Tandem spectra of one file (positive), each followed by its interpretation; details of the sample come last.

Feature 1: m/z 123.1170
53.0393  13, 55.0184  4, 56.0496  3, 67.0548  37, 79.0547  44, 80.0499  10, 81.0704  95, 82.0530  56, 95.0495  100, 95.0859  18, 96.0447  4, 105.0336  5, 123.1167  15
Ion formula C9H15+; adduct and structure open. Observed at 0.1 min.
Peak assignments: 53.0393 C4H5+ (C5H10 lost); 67.0548 C5H7+ (C4H8 lost); 79.0547 C6H7+ (C3H8 lost); 81.0704 C6H9+ (C3H6 lost); 95.0859 C7H11+ (C2H4 lost); 123.1167 precursor

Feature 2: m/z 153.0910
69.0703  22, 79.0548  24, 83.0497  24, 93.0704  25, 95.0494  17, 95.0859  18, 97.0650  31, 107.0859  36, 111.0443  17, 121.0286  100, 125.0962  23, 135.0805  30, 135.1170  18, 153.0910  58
Likely formula C9H12O2 ([M+H]+, ion C9H13O2+). Observed at 0.1 min.
Candidates for C9H12O2 [M+H]+, with the chance of each: 0.26 2-Propenyl 2,4-hexadienoate, C=CCOC(=O)C=CC=CC; 0.07 [(2Z,4Z)-hepta-2,4,6-trienyl] acetate, C=CC=CC=CCOC(C)=O; 0.67 something else
Peak assignments: 69.0703 C5H9+ (C4H4O2 lost); 79.0548 C6H7+ (C3H6O2 lost); 83.0497 C5H7O+ (C4H6O lost); 93.0704 C7H9+ (C2H4O2 lost); 95.0494 C6H7O+ (C3H6O lost); 95.0859 C7H11+ (C2H2O2 lost); 97.0650 C6H9O+ (C3H4O lost); 107.0859 C8H11+ (CH2O2 lost); 111.0443 C6H7O2+ (C3H6 lost); 125.0962 C8H13O+ (CO lost); 135.0805 C9H11O+ (H2O lost); 153.0910 precursor

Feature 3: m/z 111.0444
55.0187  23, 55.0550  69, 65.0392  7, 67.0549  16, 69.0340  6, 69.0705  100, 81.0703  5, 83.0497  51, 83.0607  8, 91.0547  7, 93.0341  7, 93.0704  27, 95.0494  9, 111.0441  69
Likely formula C6H6O2 ([M+H]+, ion C6H7O2+). Observed at 0.1 min.
Peak assignments: 55.0187 C3H3O+ (C3H4O lost); 55.0550 C4H7+ (C2O2 lost); 65.0392 C5H5+ (CH2O2 lost); 67.0549 C5H7+ (CO2 lost); 69.0340 C4H5O+ (C2H2O lost); 83.0497 C5H7O+ (CO lost); 93.0341 C6H5O+ (H2O lost); 111.0441 precursor

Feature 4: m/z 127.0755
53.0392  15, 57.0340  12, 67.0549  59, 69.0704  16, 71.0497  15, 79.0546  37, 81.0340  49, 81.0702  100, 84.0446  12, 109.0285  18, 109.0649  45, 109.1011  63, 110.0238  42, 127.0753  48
Likely formula C7H10O2 ([M+H]+, ion C7H11O2+). Observed at 0.1 min.
Peak assignments: 53.0392 C4H5+ (C3H6O2 lost); 57.0340 C3H5O+ (C4H6O lost); 67.0549 C5H7+ (C2H4O2 lost); 69.0704 C5H9+ (C2H2O2 lost); 71.0497 C4H7O+ (C3H4O lost); 79.0546 C6H7+ (CH4O2 lost); 81.0340 C5H5O+ (C2H6O lost); 81.0702 C6H9+ (CH2O2 lost); 109.0649 C7H9O+ (H2O lost); 127.0753 precursor

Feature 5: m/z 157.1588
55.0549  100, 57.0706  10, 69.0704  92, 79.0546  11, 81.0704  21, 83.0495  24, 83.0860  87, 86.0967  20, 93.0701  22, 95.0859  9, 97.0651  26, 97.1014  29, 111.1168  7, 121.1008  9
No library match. No confident formula. Fragments with one fitting formula: 111.1168 C8H15+, 97.1014 C7H13+, 86.0967 C5H12N+, 83.0860 C6H11+, 69.0704 C5H9+, 57.0706 C4H9+, 55.0549 C4H7+. Possible markers: 86.0967 (leucine or isoleucine immonium). Observed at 0.1 min.

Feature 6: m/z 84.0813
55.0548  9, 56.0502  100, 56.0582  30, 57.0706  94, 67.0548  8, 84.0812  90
Likely formula C5H9N ([M+H]+, ion C5H10N+). Observed at 0.1 min.
Candidates for C5H9N [M+H]+, with the chance of each: 0.32 Pentanenitrile, CCCCC#N; 0.21 2-Methylbutyronitrile, CCC(C)C#N; 0.06 Isovaleronitrile, CC(C)CC#N; 0.06 3-methyl-1-azabicyclo[2.1.0]pentane, CC1CN2CC12; 0.04 3-ethyl-2-methyl-2H-azirine, CCC1=NC1C; 0.31 something else
Peak assignments: 55.0548 C4H7+ (CH3N lost); 56.0502 C3H6N+ (C2H4 lost); 57.0706 C4H9+ (HCN lost); 67.0548 C5H7+ (NH3 lost); 84.0812 precursor

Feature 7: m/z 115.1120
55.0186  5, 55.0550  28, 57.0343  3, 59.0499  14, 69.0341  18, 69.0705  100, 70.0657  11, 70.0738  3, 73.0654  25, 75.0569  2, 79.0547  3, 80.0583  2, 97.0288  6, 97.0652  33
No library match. No confident formula. Precursor loses C3H6 to 73.0654, C2H6O to 69.0705, C4H8 to 59.0499. Fragments with one fitting formula: 73.0654 C4H9O+, 70.0657 C4H8N+, 69.0705 C5H9+, 59.0499 C3H7O+, 55.0550 C4H7+. Observed at 0.1 min.

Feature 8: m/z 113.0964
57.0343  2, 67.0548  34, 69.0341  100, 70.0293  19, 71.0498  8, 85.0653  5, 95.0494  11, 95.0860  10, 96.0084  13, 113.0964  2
Likely formula C7H12O ([M+H]+, ion C7H13O+). Observed at 0.2 min.
Candidates for C7H12O [M+H]+, with the chance of each: 0.26 4-Heptenal, CCC=CCCC=O; 0.07 2-methylcyclohexanone, CC1CCCCC1=O; 0.05 1-Hepten-3-one, C=CC(=O)CCCC; 0.03 1,6-Heptadien-4-ol, C=CCC(O)CC=C; 0.59 something else
Peak assignments: 67.0548 C5H7+ (C2H6O lost); 69.0341 C4H5O+ (C3H8 lost); 71.0498 C4H7O+ (C3H6 lost); 85.0653 C5H9O+ (C2H4 lost); 95.0860 C7H11+ (H2O lost); 113.0964 precursor

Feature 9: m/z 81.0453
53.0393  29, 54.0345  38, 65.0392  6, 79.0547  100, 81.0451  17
Ion formula C4H5N2+; adduct and structure open. A better scan would help confirm this. Observed at 0.2 min.

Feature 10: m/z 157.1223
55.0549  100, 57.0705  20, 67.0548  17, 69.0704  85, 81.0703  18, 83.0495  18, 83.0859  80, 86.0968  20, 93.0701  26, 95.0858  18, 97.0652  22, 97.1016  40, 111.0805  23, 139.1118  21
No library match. No confident formula. Precursor loses H2O to 139.1118, C2H6O to 111.0805, C2H4O2 to 97.1016. Fragments with one fitting formula: 97.1016 C7H13+, 97.0652 C6H9O+, 95.0858 C7H11+, 86.0968 C5H12N+, 83.0859 C6H11+, 83.0495 C5H7O+, 81.0703 C6H9+, 69.0704 C5H9+, 67.0548 C5H7+, 57.0705 C4H9+, 55.0549 C4H7+. Possible markers: 86.0968 (leucine or isoleucine immonium). Observed at 0.2 min.

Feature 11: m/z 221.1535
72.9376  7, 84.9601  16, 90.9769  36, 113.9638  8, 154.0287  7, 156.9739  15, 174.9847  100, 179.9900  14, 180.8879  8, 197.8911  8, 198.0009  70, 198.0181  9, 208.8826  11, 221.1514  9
Ion formula C14H21O2+; adduct and structure open. A better scan would help confirm this. Much of the strong signal is not assigned to this ion. Observed at 0.2 min.

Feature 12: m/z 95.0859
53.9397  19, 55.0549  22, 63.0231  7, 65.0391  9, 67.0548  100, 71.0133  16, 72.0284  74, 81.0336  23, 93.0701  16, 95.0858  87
Ion formula probably C7H11+. Observed at 0.2 min.

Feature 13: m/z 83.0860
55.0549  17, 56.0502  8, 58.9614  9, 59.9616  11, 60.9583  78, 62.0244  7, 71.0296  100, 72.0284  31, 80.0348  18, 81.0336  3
Ion formula C6H11+; adduct and structure open. A better scan would help confirm this. Much of the strong signal is not assigned to this ion. Observed at 0.2 min.

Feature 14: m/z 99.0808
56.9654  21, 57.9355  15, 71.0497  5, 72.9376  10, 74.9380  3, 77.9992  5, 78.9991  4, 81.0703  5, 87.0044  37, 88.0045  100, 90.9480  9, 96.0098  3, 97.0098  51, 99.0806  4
Ion formula C6H11O+; adduct and structure open. A better scan would help confirm this. Much of the strong signal is not assigned to this ion. Observed at 0.2 min.

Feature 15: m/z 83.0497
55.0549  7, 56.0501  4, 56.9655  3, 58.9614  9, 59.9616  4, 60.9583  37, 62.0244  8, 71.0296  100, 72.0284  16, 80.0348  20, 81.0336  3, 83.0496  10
Ion formula C5H7O+; adduct and structure open. A better scan would help confirm this. Much of the strong signal is not assigned to this ion. Observed at 0.2 min.

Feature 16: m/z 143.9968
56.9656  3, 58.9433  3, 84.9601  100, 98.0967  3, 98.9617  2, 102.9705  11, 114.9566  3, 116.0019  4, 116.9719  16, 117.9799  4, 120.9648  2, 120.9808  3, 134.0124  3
Reads as inorganic or metal-containing ion. Observed at 0.2 min.

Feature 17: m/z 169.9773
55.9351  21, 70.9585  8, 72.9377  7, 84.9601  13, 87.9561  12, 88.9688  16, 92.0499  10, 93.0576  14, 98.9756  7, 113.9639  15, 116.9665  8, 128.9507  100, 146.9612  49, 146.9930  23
Reads as inorganic or metal-containing ion. Observed at 0.3 min.

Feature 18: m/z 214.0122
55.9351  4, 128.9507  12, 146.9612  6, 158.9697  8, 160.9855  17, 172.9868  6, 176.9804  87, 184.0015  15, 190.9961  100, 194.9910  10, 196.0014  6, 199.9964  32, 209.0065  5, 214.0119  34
Reads as inorganic or metal-containing ion. Observed at 0.3 min.

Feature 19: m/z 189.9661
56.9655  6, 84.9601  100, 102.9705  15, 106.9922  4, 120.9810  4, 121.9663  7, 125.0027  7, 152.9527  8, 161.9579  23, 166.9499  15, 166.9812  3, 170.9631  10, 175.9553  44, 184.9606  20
Reads as inorganic or metal-containing ion. Observed at 0.3 min.

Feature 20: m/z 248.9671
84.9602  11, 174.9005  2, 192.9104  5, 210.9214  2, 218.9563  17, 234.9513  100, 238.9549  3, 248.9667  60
Reads as inorganic or metal-containing ion. Observed at 0.3 min.

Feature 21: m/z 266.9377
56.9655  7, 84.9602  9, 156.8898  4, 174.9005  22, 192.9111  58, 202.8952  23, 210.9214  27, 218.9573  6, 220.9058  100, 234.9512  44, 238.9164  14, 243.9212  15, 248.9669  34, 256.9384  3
Reads as inorganic or metal-containing ion. Observed at 0.3 min.

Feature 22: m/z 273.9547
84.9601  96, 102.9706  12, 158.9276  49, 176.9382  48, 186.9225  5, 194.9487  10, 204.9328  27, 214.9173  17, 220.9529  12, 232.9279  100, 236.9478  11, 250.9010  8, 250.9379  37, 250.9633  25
Reads as inorganic or metal-containing ion. Observed at 0.3 min.

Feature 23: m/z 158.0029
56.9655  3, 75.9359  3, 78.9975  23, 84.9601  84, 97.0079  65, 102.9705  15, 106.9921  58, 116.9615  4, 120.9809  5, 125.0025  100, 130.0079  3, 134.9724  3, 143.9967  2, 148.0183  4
Likely calcium adduct ion: CaC6H4N3+. Observed at 0.3 min.

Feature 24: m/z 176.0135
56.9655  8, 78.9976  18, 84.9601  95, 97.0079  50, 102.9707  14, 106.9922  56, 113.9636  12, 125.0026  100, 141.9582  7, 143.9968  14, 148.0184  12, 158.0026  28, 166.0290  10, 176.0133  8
Likely calcium adduct ion: CaC6H6N3O+. Observed at 0.3 min.

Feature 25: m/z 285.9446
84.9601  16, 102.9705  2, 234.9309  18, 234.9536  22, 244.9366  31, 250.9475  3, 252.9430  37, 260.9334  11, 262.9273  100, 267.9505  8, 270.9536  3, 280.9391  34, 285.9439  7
Reads as inorganic or metal-containing ion. Observed at 0.3 min.

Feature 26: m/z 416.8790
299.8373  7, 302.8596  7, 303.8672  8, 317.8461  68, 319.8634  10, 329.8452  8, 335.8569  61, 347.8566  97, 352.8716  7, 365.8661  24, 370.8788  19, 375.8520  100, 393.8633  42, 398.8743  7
Reads as inorganic or metal-containing ion. Observed at 0.3 min.

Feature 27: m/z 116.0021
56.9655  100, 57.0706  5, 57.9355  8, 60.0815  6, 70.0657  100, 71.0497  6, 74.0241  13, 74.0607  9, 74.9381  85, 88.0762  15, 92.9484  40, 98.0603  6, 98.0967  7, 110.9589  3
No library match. No confident formula. Observed at 0.3 min.

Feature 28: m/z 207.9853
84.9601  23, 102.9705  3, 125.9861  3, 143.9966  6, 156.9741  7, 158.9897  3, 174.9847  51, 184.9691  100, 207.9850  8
Reads as inorganic or metal-containing ion. Observed at 0.3 min.

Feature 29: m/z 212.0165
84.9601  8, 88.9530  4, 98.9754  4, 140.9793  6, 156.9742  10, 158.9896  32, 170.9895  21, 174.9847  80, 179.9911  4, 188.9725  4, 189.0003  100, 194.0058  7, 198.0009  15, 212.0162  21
Likely calcium adduct ion: CaC6H10N3OS+. Observed at 0.3 min.

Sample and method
Acquired on: Q Exactive Plus
Study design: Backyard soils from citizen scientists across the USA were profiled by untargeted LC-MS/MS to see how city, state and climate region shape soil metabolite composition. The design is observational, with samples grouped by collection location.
This injection: method: C18 reverse phase, positive mode, Q Exactive Plus; setting: city: Pataskala; extract: methanol/dichloromethane/ethyl acetate/acetonitrile 1:1:1:1; state: OH; material: backyard soil
Study: Universtiy of Oklahoma USA soils 2019
Accession: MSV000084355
